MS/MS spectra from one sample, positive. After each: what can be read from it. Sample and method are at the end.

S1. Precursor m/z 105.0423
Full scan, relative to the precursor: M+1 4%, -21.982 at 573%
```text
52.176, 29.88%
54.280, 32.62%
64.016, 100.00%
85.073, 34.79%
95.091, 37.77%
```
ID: Ion formula probably C4H6N2Na+. Much of the strong signal is not assigned to this ion. Retention time: 764 s. CE 40.

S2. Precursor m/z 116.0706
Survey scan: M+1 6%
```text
70.065, 100.00% [C4H8N+ pyrrolinium (proline/pyrrolidine immonium)]
116.071, 29.37% [C5H10NO2+ precursor]
```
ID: Proline, O=C(O)C1CCCN1; C5H9NO2, [M+H]+. No standard was run. Class: Carboxylic acids and derivatives. A better scan would help confirm this. Confidence 0.90. Retention time: 763 s. CE 40.
Structure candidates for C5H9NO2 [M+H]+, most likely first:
- 0.90 Proline, O=C(O)C1CCCN1
- 0.10 other

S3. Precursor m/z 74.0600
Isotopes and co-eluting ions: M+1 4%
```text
56.050, 100.00% [C3H6N+]
57.034, 64.60% [C3H5O+]
66.888, 4.50%
70.860, 4.39%
74.060, 83.19% [C3H8NO+ precursor]
```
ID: The ion is C3H8NO+. Confidence 1.00. Retention time: 768 s. CE 40.
Structure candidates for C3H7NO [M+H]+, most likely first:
- 0.08 2-aminoprop-2-en-1-ol, C=C(N)CO
- 0.06 N-Methylacetamide, CNC(C)=O
- 0.05 Propanamide, CCC(N)=O
- 0.05 Aminoacetone, CC(=O)CN
- 0.76 other

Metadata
Organism: Homo sapiens
MS platform: Thermo Q Exactive Plus Orbitrap
Preparation in this study: CD163 magnetic bead isolation of myeloid cells, dried, reconstituted in 50% acetonitrile; HILIC XBridge Amide column, Q Exactive Plus, positive/negative polarity switching, m/z 70-850.
Sample: clinical group: glioblastoma; material: tumor-infiltrating myeloid cells; treatment: Tumor; chromatography: HILIC; Water''s Xbridge amide (100 x 3mm, 3.5 um)
Title: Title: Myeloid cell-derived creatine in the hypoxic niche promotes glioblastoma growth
